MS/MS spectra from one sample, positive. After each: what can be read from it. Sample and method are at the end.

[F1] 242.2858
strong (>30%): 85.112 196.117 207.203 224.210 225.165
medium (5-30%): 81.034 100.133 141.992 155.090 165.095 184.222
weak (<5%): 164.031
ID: Tentative composition C16H36N+. Some main peaks are unassigned, so the spectrum may be mixed. Elutes at 7.5 min.

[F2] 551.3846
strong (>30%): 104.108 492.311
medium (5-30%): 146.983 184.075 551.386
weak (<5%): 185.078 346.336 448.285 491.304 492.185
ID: Tentative composition C32H52N2NaO4+. Another ion of the same compound would help confirm this. Elutes at 7.8 min.
Assigned peaks: 104.108: C5H14NO+ | 184.075: C10H11NNaO+ | 492.311: C29H43NNaO4+ (C3H9N lost) | 551.386: precursor

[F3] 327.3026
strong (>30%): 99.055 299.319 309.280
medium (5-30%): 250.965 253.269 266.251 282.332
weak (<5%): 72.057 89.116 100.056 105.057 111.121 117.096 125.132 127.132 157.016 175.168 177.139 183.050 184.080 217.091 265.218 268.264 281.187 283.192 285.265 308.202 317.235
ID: Tentative composition C19H39N2O2+. This scan alone may not settle the call. Some main peaks are unassigned, so the spectrum may be mixed. Elutes at 7.2 min.

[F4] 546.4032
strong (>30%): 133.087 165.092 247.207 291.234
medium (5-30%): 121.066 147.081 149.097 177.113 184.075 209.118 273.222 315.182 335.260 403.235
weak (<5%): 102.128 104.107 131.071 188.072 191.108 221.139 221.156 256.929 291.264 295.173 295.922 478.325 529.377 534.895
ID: Tentatively CCCCCCCCCc1ccc(OCCOCCOCCOCCOCCOCCOCCO)cc1 or a related isomer (C29H52O8, [M+NH4]+). Elutes at 7.4 min.
Structure candidates for C29H52O8 [M+NH4]+, most likely first: CCCCCCCCCc1ccc(OCCOCCOCCOCCOCCOCCOCCO)cc1 (0.21) | CCCCCCC(C)(C)c1ccc(OCCOCCOCCOCCOCCOCCOCCO)cc1 (0.17) | other (0.62)
Assigned peaks: 121.066: C8H9O+ | 147.081: C10H11O+ | 149.097: C10H13O+ | 165.092: C10H13O2+ | 184.075: C9H12O4+• | 209.118: C12H17O3+ | 247.207: C17H27O+ | 273.222: C19H29O+ | 291.234: C19H31O2+ | 315.182: C16H27O6+ | 403.235: C20H35O8+ (C9H21N lost) | 529.377: C29H53O8+ (NH3 lost)

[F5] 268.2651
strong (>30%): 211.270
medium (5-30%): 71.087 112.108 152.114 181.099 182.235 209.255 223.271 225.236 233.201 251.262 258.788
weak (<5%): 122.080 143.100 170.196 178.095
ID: Tentative composition C17H34NO+. This scan alone may not settle the call. Some main peaks are unassigned, so the spectrum may be mixed. Elutes at 7.5 min.

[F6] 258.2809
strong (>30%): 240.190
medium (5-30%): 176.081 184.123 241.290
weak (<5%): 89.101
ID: The ion is C16H36NO+. This scan alone may not settle the call. Some main peaks are unassigned, so the spectrum may be mixed. Elutes at 7.6 min.

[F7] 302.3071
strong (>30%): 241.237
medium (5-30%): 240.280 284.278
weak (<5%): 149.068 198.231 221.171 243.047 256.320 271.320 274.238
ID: Tentative composition C18H40NO2+. Some main peaks are unassigned, so the spectrum may be mixed. Elutes at 7.4 min.

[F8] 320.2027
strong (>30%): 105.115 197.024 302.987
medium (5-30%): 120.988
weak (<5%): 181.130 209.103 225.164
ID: Tentative composition C22H26NO+. This scan alone may not settle the call. Some main peaks are unassigned, so the spectrum may be mixed. Elutes at 7.3 min.

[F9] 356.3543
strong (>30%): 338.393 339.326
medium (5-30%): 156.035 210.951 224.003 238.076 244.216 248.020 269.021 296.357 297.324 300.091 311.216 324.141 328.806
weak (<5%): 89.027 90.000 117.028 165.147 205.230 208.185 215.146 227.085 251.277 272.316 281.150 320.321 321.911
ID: Tentative composition C22H46NO2+. Some main peaks are unassigned, so the spectrum may be mixed. Elutes at 7.8 min.

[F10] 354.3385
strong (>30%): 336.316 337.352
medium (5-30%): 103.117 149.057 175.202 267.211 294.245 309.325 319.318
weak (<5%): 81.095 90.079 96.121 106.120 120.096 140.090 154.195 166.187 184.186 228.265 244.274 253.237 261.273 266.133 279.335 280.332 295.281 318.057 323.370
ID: Tentative composition C22H44NO2+. Some main peaks are unassigned, so the spectrum may be mixed. Elutes at 7.7 min.

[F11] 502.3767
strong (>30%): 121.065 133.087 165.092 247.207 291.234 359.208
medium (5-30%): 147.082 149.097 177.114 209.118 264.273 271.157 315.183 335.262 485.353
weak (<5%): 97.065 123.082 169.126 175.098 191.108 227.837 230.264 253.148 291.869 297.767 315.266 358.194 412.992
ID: Tentatively CCCCCCCCCc1ccc(OCCOCCOCCOCCOCCOCCO)cc1 or a related isomer (C27H48O7, [M+NH4]+). Class: Benzene and substituted derivatives. Elutes at 7.5 min.
Structure candidates for C27H48O7 [M+NH4]+, most likely first: CCCCCCCCCc1ccc(OCCOCCOCCOCCOCCOCCO)cc1 (0.37) | CCCCCCC(C)(C)c1ccc(OCCOCCOCCOCCOCCOCCO)cc1 (0.29) | CCC(C)CCC(CC)c1ccc(OCCOCCOCCOCCOCCOCCO)cc1 (0.04) | other (0.30)
Assigned peaks: 121.065: C8H9O+ | 147.082: C10H11O+ | 149.097: C10H13O+ | 165.092: C10H13O2+ | 209.118: C12H17O3+ | 247.207: C17H27O+ | 271.157: C14H23O5+ | 315.183: C16H27O6+ (C11H25NO lost) | 359.208: C18H31O7+ (C9H21N lost)

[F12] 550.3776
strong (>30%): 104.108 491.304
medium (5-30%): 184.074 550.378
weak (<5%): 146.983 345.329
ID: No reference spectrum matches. Tentative formulas, best first: C31H52NO7+ (score 0.17, explains 88%). Precursor loses C3H9N to 491.304. Low-mass fragments fit 104.108 C5H14NO+. Elutes at 8.0 min.

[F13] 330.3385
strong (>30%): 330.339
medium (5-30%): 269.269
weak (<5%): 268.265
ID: The ion is C20H44NO2+. This scan alone may not settle the call. Elutes at 7.4 min.

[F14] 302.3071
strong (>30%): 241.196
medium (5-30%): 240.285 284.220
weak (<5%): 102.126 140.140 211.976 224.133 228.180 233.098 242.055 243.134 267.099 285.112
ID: Tentative composition C18H40NO2+. Some main peaks are unassigned, so the spectrum may be mixed. Elutes at 7.8 min.

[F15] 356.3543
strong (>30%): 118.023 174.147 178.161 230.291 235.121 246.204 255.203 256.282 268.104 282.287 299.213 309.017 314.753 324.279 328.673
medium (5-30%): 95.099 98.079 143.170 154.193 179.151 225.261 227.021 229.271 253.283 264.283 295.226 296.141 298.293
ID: Tentative composition C22H46NO2+. Some main peaks are unassigned, so the spectrum may be mixed. Elutes at 7.4 min.

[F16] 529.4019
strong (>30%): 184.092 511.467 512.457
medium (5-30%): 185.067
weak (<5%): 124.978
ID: Tentative composition C32H53N2O4+. This scan alone may not settle the call. Some main peaks are unassigned, so the spectrum may be mixed. Elutes at 7.7 min.

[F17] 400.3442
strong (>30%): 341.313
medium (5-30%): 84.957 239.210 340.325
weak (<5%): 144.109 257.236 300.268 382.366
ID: The ion is C23H46NO4+. Some main peaks are unassigned, so the spectrum may be mixed. Elutes at 7.4 min.

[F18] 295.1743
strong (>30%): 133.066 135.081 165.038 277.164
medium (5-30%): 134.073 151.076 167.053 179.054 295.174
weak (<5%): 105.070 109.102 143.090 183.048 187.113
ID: Tentative composition C17H27O2S+. Elutes at 7.3 min.
Assigned peaks: 105.070: C8H9+ (C9H18O2S lost) | 133.066: C9H9O+ (C8H18OS lost) | 134.073: C9H10O+• | 135.081: C9H11O+ (C8H16OS lost) | 143.090: C8H15S+ (C9H12O2 lost) | 151.076: C9H11O2+ (C8H16S lost) | 165.038: C9H9OS+ (C8H18O lost) | 167.053: C9H11OS+ (C8H16O lost) | 179.054: C10H11OS+ (C7H16O lost) | 277.164: C17H25OS+ (H2O lost) | 295.174: precursor

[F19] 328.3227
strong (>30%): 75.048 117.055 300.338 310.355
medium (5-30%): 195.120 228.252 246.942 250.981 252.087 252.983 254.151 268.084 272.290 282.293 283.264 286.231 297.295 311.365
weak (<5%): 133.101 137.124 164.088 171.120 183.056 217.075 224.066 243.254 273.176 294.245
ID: Tentative composition C20H42NO2+. Some main peaks are unassigned, so the spectrum may be mixed. Elutes at 7.3 min.

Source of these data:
Species: Homo sapiens
Instrument: LTQ Orbitrap Velos
Sample: material: cells; treatment: viral protein NSP8 plasmid; time: 48 h; strain: HEK293T
Study: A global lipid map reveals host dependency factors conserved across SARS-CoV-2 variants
